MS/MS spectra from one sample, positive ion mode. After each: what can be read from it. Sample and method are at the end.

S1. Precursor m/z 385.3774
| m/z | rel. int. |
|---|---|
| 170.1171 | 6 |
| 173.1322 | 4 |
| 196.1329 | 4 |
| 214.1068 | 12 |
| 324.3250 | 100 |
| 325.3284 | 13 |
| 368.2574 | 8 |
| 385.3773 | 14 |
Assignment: Fragments: 324.3250 C21H42NO+, 170.1171 C9H16NO2+. [M+H]+ of C23H48N2O2; a weak lead is N,N-dimethyl-3-(octadecanoylamino)propan-1-amine oxide, CCCCCCCCCCCCCCCCCC(=O)NCCC[N+](C)(C)[O-] or something close to it. Likely class: Fatty Acyls. Elutes at 439 s.
Structure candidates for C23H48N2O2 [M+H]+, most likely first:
  N,N-dimethyl-3-(octadecanoylamino)propan-1-amine oxide, CCCCCCCCCCCCCCCCCC(=O)NCCC[N+](C)(C)[O-] (0.57)
  CC(C)CCCCCCCCCCCCCCC(=O)NCCC[N+](C)(C)[O-] (0.05)
  other (0.38)

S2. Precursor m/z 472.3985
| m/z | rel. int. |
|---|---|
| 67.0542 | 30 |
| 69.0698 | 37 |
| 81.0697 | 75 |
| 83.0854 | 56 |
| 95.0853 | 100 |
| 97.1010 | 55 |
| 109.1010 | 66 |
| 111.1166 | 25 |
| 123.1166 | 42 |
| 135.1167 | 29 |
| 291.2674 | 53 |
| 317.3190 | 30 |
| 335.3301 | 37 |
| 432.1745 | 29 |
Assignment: Ranked ion formulas (unconfirmed): C27H54NO5+ (82% of fragment height). Under C27H54NO5+: fragment formulas: 109.1010 C8H13+, 95.0853 C7H11+, 83.0854 C6H11+, 81.0697 C6H9+. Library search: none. Elutes at 542 s.

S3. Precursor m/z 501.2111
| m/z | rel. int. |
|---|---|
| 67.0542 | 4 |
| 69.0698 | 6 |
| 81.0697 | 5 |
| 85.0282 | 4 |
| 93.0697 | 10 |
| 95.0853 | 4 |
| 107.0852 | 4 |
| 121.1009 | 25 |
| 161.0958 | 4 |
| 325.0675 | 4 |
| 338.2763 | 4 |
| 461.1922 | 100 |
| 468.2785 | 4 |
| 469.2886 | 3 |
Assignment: Fragments with one fitting formula: 121.1009 C9H13+, 93.0697 C7H9+, 69.0698 C5H9+. No confident formula. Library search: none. Elutes at 362 s.

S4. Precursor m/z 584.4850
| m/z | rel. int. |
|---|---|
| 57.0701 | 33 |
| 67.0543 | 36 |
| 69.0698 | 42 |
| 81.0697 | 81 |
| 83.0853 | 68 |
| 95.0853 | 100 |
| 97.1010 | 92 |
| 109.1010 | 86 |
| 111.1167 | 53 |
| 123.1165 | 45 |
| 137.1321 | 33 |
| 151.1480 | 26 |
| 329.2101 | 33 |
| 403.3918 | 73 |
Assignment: Fragments with one fitting formula: 109.1010 C8H13+, 97.1010 C7H13+, 95.0853 C7H11+. Ranked ion formulas (unconfirmed): C34H66NO6+ (96% of fragment height). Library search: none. Elutes at 624 s.

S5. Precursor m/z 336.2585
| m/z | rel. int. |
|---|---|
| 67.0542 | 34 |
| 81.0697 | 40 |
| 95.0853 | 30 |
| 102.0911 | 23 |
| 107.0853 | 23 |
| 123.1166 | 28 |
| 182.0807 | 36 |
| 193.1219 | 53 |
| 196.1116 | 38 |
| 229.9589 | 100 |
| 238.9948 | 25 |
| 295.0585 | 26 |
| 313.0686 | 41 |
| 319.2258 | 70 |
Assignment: Fragments with one fitting formula: 95.0853 C7H11+, 81.0697 C6H9+, 67.0542 C5H7+. No confident formula. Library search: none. Elutes at 432 s.

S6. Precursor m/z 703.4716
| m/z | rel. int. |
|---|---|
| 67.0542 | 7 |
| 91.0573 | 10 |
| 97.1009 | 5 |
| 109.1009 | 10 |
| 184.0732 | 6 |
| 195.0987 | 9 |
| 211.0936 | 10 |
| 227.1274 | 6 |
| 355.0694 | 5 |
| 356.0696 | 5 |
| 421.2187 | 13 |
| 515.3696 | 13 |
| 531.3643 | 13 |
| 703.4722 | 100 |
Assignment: Fragments with one fitting formula: 109.1009 C8H13+, 97.1009 C7H13+, 67.0542 C5H7+. No confident formula. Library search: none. Elutes at 572 s.

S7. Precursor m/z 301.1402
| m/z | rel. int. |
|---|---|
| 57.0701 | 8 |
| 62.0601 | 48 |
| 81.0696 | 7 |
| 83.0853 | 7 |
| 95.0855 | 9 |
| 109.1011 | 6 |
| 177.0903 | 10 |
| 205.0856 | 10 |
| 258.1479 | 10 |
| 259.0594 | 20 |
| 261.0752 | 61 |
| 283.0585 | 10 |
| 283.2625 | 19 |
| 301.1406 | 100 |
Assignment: Assigned ions: 205.0856 C12H13O3+, 177.0903 C11H13O2+, 95.0855 C7H11+, 57.0701 C4H9+. Tentative composition C16H22NaO4+. Elutes at 418 s.

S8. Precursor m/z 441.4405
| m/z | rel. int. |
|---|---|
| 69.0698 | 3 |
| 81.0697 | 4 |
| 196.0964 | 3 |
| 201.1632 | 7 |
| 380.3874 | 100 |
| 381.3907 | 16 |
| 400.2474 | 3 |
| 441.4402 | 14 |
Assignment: Assigned ions: 380.3874 C25H50NO+, 201.1632 C15H21+. Tentative composition C27H57N2O2+. Elutes at 545 s.

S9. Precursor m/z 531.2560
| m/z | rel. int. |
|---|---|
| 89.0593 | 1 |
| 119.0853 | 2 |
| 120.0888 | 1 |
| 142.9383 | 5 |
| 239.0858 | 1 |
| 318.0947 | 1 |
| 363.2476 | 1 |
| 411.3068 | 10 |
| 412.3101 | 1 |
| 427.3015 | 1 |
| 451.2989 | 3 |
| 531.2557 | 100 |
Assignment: Mass differences fit SO3 to 451.2989. Fragments with one fitting formula: 119.0853 C9H11+. No confident formula. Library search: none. Elutes at 394 s.

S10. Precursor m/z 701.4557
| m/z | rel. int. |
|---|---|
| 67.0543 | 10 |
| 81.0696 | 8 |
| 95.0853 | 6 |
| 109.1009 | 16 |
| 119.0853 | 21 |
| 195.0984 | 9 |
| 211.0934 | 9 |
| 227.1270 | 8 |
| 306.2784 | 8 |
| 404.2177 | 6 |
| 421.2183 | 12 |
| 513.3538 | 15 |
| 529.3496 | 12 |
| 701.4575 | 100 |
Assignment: Fragments with one fitting formula: 119.0853 C9H11+, 109.1009 C8H13+, 67.0543 C5H7+. No confident formula. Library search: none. Elutes at 555 s.

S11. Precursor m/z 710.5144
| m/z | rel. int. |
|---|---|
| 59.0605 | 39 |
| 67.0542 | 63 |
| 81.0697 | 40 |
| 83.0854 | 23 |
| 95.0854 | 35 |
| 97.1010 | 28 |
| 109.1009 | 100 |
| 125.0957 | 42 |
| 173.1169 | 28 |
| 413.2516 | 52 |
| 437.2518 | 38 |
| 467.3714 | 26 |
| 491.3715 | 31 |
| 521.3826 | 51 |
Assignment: Fragments with one fitting formula: 125.0957 C8H13O+, 109.1009 C8H13+, 67.0542 C5H7+. No confident formula. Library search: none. Elutes at 587 s.

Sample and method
Sample origin: Alternaria
Mass spectrometer: Q Exactive
Time: 3 weeks
Extract: ethyl acetate
Material: fungal culture extract
Method: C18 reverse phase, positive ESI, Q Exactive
Project: Chemical and Genetic Fungal Diversity
